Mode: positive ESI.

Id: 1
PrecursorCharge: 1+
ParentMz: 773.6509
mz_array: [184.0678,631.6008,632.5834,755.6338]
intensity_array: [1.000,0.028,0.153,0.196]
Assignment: Ion formula C44H90N2O6P+; adduct and structure open. RT = 22.4 min

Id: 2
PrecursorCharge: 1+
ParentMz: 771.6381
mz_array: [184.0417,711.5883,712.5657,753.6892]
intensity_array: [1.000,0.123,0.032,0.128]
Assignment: Tentative composition C44H88N2O6P+. This scan alone may not settle the call. Much of the strong signal is not assigned to this ion. RT = 21.5 min

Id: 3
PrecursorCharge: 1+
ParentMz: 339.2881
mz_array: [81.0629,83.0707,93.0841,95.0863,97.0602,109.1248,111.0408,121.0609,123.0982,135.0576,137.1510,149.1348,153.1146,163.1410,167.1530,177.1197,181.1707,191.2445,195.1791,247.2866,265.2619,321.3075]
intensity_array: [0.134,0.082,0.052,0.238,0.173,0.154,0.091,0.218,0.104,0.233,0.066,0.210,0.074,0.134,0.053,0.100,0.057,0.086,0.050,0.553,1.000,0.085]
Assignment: Ion formula C21H39O3+; adduct and structure open. This scan alone may not settle the call. Much of the strong signal is not assigned to this ion. RT = 22.5 min

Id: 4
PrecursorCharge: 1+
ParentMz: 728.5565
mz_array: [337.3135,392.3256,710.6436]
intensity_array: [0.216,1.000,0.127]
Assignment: Tentative composition C41H79NO7P+. This scan alone may not settle the call. RT = 22.0 min

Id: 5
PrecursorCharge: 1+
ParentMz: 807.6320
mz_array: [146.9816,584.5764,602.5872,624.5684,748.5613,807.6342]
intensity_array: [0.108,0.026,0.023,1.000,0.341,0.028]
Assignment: A weak lead: SM 40:2;O2, C45H89N2O6P, [M+Na]+. RT = 22.2 min.
Peak formulas, by exact mass: 146.9816 = C2H5NaO4P+; 748.5613 = C42H80NNaO6P+ (loss of C3H9N); 807.6342 = C45H89N2NaO6P+ precursor

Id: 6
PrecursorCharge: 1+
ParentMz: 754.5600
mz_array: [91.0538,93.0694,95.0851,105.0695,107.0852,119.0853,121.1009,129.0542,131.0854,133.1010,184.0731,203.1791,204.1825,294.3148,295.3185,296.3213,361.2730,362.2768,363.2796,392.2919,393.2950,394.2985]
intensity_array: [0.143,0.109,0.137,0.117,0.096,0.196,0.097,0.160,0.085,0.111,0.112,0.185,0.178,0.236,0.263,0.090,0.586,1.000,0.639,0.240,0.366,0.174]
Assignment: By mass alone: 133.1010 C10H13+, 131.0854 C10H11+, 129.0542 C6H9O3+, 121.1009 C9H13+, 119.0853 C9H11+, 107.0852 C8H11+, 105.0695 C8H9+, 95.0851 C7H11+, 93.0694 C7H9+, 91.0538 C7H7+. No confident formula. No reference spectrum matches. RT = 21.8 min

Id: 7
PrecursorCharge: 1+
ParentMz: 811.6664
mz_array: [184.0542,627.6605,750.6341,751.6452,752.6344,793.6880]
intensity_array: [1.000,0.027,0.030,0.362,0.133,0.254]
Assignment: Tentative composition C47H92N2O6P+. This scan alone may not settle the call. Much of the strong signal is not assigned to this ion. RT = 22.5 min

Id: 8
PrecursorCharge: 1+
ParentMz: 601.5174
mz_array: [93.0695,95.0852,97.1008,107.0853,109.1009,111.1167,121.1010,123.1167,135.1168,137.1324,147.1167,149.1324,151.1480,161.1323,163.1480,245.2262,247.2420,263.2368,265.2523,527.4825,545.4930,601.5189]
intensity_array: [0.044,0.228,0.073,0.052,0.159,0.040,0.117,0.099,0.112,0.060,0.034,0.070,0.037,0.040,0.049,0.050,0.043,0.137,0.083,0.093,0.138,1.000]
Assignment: Tentative composition C39H69O4+. RT = 22.4 min.
Peak formulas, by exact mass: 93.0695 = C7H9+; 95.0852 = C7H11+; 97.1008 = C7H13+; 107.0853 = C8H11+; 109.1009 = C8H13+; 111.1167 = C8H15+; 121.1010 = C9H13+; 123.1167 = C9H15+; 135.1168 = C10H15+; 137.1324 = C10H17+; 147.1167 = C11H15+; 149.1324 = C11H17+; 151.1480 = C11H19+; 161.1323 = C12H17+; 163.1480 = C12H19+; 245.2262 = C18H29+; 247.2420 = C18H31+; 263.2368 = C18H31O+; 265.2523 = C18H33O+; 527.4825 = C36H63O2+ (loss of C3H6O2); 545.4930 = C36H65O3+ (loss of C3H4O); 601.5189 = C39H69O4+ precursor

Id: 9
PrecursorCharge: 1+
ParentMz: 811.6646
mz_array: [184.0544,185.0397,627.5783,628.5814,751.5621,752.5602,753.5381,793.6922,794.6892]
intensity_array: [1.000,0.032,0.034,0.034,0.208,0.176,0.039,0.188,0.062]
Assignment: Tentative composition C47H92N2O6P+. This scan alone may not settle the call. Much of the strong signal is not assigned to this ion. RT = 22.0 min

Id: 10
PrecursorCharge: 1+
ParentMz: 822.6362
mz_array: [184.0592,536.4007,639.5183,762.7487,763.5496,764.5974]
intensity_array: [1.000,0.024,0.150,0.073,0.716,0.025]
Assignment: Likely formula C48H88NO7P ([M+H]+, ion C48H89NO7P+). This scan alone may not settle the call. RT = 21.6 min.
Peak formulas, by exact mass: 184.0592 = C8H10NO4+

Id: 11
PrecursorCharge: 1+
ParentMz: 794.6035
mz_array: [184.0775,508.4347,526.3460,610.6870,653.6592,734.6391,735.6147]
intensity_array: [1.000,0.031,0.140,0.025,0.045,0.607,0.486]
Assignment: Tentative composition C46H85NO7P+. RT = 21.5 min

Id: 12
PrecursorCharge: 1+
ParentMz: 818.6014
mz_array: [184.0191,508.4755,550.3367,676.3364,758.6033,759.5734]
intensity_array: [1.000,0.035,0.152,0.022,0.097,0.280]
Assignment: Tentative composition C48H85NO7P+. This scan alone may not settle the call. Much of the strong signal is not assigned to this ion. RT = 21.0 min

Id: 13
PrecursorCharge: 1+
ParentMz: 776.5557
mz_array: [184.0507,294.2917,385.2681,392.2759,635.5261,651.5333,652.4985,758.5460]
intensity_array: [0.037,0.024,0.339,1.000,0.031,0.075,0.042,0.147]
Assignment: Tentative composition C45H79NO7P+. This scan alone may not settle the call. RT = 21.4 min

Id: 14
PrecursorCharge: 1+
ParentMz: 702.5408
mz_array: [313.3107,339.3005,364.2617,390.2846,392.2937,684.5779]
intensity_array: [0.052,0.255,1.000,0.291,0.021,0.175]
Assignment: Tentative composition C39H77NO7P+. RT = 21.6 min.
Peak formulas, by exact mass: 313.3107 = C20H41O2+

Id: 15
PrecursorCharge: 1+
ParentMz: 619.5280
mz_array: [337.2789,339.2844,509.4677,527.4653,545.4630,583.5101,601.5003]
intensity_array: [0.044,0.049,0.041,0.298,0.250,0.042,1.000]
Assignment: Tentative composition C39H71O5+. This scan alone may not settle the call. Much of the strong signal is not assigned to this ion. RT = 22.4 min

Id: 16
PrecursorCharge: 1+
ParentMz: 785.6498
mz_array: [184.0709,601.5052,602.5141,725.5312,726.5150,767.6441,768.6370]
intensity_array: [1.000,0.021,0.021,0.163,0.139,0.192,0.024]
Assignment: Ion formula C45H90N2O6P+; adduct and structure open. This scan alone may not settle the call. Much of the strong signal is not assigned to this ion. RT = 21.9 min

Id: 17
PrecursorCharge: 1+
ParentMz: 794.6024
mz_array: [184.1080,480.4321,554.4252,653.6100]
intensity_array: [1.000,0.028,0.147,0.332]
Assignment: Tentative composition C46H85NO7P+. RT = 20.9 min

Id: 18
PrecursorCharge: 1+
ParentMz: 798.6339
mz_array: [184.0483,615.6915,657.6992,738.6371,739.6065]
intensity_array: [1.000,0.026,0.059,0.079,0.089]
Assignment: Tentative composition C46H89NO7P+. This scan alone may not settle the call. RT = 22.3 min

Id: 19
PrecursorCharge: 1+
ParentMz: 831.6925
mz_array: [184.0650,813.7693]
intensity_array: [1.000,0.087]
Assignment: Likely formula C47H95N2O7P ([M+H]+, ion C47H96N2O7P+). This scan alone may not settle the call. RT = 22.5 min

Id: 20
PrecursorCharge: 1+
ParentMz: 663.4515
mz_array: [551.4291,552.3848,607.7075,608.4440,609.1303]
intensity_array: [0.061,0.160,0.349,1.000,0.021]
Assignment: Ion formula C42H64O4P+; adduct and structure open. This scan alone may not settle the call. Much of the strong signal is not assigned to this ion. RT = 21.1 min

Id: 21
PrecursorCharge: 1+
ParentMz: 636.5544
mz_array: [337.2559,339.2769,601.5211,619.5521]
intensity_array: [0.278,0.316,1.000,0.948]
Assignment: Ion formula C39H74NO5+; adduct and structure open. This scan alone may not settle the call. RT = 22.5 min

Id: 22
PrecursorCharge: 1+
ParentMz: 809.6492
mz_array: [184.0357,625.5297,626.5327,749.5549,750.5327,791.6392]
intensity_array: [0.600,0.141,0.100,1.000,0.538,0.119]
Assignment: Tentative composition C47H90N2O6P+. This scan alone may not settle the call. Much of the strong signal is not assigned to this ion. RT = 21.0 min

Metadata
Organism: Homo sapiens
Mass spectrometer: LTQ Velos ETD
Study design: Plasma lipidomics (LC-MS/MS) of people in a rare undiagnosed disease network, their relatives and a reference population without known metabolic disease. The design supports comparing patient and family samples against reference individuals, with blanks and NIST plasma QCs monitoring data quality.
Material: blood plasma
Method: LC-MS/MS lipidomics positive mode
Clinical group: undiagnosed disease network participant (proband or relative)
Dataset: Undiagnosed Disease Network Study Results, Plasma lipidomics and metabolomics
